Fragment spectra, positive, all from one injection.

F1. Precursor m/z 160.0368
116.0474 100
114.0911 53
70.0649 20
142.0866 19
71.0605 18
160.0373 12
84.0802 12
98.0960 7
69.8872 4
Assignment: Low-mass fragments fit 71.0605 C3H7N2+. tR 10.0 min.

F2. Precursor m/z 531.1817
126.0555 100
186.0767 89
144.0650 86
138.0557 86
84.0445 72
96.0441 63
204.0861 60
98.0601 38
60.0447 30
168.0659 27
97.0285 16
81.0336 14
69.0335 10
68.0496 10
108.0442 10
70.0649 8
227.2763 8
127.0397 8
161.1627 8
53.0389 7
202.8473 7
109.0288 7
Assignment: Low-mass fragments fit 168.0659 C8H10NO3+, 144.0650 C6H10NO3+, 126.0555 C6H8NO2+, 109.0288 C6H5O2+, 108.0442 C6H6NO+, 98.0601 C5H8NO+, 97.0285 C5H5O2+, 96.0441 C5H6NO+, 84.0445 C4H6NO+, 81.0336 C5H5O+, 70.0649 C4H8N+, 69.0335 C4H5O+, 68.0496 C4H6N+, 60.0447 C2H6NO+, 53.0389 C4H5+. tR 10.0 min.

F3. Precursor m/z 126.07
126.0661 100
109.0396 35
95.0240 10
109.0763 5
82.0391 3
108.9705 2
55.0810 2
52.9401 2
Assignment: Not annotated. tR 10.1 min.

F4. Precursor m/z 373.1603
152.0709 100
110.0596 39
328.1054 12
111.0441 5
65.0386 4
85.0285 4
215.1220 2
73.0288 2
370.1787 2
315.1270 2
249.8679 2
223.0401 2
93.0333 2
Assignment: Low-mass fragments fit 152.0709 C8H10NO2+, 111.0441 C6H7O2+. tR 10.1 min.

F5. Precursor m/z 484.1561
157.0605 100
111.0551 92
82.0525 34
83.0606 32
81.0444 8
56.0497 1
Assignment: Low-mass fragments fit 157.0605 C6H9N2O3+, 111.0551 C5H7N2O+, 83.0606 C4H7N2+, 81.0444 C4H5N2+. tR 10.1 min.

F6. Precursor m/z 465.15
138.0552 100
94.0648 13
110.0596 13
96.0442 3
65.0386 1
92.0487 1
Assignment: Low-mass fragments fit 138.0552 C7H8NO2+, 94.0648 C6H8N+. tR 10.1 min.

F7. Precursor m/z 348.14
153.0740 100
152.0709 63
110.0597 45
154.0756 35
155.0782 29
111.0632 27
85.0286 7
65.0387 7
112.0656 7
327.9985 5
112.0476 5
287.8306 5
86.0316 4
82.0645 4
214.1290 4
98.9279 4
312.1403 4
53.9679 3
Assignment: Low-mass fragments fit 152.0709 C8H10NO2+, 110.0597 C6H8NO+, 85.0286 C4H5O2+, 65.0387 C5H5+. tR 10.2 min.

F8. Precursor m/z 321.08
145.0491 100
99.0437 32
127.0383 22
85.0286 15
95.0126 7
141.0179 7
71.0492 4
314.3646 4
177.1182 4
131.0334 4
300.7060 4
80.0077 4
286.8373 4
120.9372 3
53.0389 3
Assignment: Low-mass fragments fit 99.0437 C5H7O2+, 95.0126 C5H3O2+, 85.0286 C4H5O2+. tR 10.2 min.

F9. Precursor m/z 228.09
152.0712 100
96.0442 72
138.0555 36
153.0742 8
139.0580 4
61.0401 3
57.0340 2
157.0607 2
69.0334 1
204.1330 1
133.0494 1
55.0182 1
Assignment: Low-mass fragments fit 96.0442 C5H6NO+. tR 10.2 min.

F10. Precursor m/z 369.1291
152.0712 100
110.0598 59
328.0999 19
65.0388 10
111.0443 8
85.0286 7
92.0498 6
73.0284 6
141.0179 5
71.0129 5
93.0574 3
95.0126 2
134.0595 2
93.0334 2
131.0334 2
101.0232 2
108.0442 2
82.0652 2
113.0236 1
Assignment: Low-mass fragments fit 152.0712 C8H10NO2+, 111.0443 C6H7O2+, 110.0598 C6H8NO+, 92.0498 C6H6N+, 85.0286 C4H5O2+, 73.0284 C3H5O2+, 65.0388 C5H5+. tR 10.2 min.

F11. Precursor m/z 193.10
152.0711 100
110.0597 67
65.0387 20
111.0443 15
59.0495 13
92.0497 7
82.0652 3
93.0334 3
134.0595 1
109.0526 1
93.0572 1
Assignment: Low-mass fragments fit 65.0387 C5H5+, 59.0495 C3H7O+. tR 10.2 min.

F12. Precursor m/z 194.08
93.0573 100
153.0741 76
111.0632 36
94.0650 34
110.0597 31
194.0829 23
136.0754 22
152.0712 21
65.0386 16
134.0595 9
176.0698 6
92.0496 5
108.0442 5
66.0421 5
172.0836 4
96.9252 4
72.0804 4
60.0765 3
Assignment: Low-mass fragments fit 152.0712 C8H10NO2+, 136.0754 C8H10NO+, 110.0597 C6H8NO+, 108.0442 C6H6NO+, 94.0650 C6H8N+, 92.0496 C6H6N+, 65.0386 C5H5+. tR 10.2 min.

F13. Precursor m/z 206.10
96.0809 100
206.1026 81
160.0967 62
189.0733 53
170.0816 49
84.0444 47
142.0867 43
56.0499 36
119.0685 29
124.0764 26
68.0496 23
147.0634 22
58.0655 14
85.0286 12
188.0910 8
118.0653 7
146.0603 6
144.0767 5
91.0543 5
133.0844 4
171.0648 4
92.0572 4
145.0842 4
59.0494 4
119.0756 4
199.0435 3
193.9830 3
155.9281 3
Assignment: Low-mass fragments fit 144.0767 C5H10N3O2+, 118.0653 C8H8N+, 96.0809 C6H10N+, 68.0496 C4H6N+, 56.0499 C3H6N+. tR 10.3 min.

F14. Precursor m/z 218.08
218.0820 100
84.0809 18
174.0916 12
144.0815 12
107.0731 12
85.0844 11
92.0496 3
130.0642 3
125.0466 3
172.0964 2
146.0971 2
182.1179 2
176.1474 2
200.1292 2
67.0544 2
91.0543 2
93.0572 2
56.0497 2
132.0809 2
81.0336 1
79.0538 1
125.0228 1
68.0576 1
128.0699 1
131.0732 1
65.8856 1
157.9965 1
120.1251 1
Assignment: Low-mass fragments fit 132.0809 C9H10N+, 92.0496 C6H6N+, 91.0543 C7H7+, 84.0809 C5H10N+, 81.0336 C5H5O+, 79.0538 C6H7+, 67.0544 C5H7+, 56.0497 C3H6N+. tR 10.3 min.

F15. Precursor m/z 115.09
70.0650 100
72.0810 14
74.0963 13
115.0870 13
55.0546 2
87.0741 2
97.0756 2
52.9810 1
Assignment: Not annotated. tR 10.3 min.

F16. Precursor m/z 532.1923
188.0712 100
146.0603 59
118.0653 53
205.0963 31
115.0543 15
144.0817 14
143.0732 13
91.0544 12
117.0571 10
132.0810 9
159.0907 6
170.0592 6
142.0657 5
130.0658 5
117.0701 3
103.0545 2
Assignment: Low-mass fragments fit 142.0657 C10H8N+, 132.0810 C9H10N+, 118.0653 C8H8N+, 115.0543 C9H7+, 91.0544 C7H7+. tR 10.3 min.

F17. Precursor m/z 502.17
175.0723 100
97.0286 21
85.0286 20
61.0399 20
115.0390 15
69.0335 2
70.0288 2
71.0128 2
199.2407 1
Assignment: Low-mass fragments fit 115.0390 C5H7O3+, 97.0286 C5H5O2+, 85.0286 C4H5O2+. tR 10.3 min.

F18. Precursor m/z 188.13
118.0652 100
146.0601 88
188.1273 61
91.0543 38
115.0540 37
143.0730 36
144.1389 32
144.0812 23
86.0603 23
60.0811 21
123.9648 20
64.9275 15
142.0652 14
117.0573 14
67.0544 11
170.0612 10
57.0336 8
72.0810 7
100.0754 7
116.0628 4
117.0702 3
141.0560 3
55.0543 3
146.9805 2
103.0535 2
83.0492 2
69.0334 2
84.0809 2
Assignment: Low-mass fragments fit 144.0812 C10H10N+, 118.0652 C8H8N+, 115.0540 C9H7+, 86.0603 C4H8NO+, 72.0810 C4H10N+, 67.0544 C5H7+, 60.0811 C3H10N+, 57.0336 C3H5O+. tR 10.3 min.

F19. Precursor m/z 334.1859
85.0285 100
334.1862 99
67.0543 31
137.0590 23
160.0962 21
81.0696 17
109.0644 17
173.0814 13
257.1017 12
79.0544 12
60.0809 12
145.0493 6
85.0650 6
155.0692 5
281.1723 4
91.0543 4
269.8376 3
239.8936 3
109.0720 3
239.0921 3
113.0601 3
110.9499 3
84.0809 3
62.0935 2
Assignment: Low-mass fragments fit 109.0644 C7H9O+, 85.0650 C5H9O+, 85.0285 C4H5O2+, 81.0696 C6H9+, 79.0544 C6H7+, 67.0543 C5H7+, 60.0809 C3H10N+. tR 10.5 min.

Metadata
Organism: Homo sapiens
Acquired on: Q Exactive
Study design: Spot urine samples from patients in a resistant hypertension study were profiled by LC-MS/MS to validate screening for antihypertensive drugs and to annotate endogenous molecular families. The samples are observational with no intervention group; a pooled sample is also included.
Method: pHILIC, Q Exactive, positive mode MS/MS
Extract: chloroform/methanol/water (1:3:1)
Clinical group: resistant hypertension patients
Smoking: NonSmoker
Material: urine
Project: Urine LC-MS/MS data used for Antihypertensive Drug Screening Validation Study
